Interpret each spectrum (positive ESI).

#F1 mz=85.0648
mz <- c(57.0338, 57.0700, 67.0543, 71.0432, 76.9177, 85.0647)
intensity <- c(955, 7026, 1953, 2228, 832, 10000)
ann <- c("C3H5O+ (loss of C2H4)", "C4H9+ (loss of CO)", "C5H7+ (loss of H2O)", NA, NA, "C5H9O+ precursor")
Best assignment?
Ion C5H9O+, likely [M+H]+ of C5H8O; structure open. (p = 0.79).
Possible structures for C5H8O [M+H]+ (probability): Ethyl vinyl ketone, C=CC(=O)CC, p=0.30 | pent-3-en-2-one, CC=CC(C)=O, p=0.15 | 3-Methyl-2-butenal, CC(C)=CC=O, p=0.11 | none of these, p=0.44

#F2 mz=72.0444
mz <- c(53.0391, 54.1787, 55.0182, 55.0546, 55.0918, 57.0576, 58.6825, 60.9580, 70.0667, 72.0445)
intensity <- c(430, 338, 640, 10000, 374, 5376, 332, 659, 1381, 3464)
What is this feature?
Best ion formula, uncertain: C3H6NO+. Much of the strong signal is not assigned to this ion.

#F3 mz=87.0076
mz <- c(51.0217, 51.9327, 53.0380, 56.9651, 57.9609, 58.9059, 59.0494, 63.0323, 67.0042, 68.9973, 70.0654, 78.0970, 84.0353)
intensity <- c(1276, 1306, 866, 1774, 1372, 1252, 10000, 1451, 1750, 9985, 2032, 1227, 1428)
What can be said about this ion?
Mass differences fit H2O to 68.9973. Formula: undetermined. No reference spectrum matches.
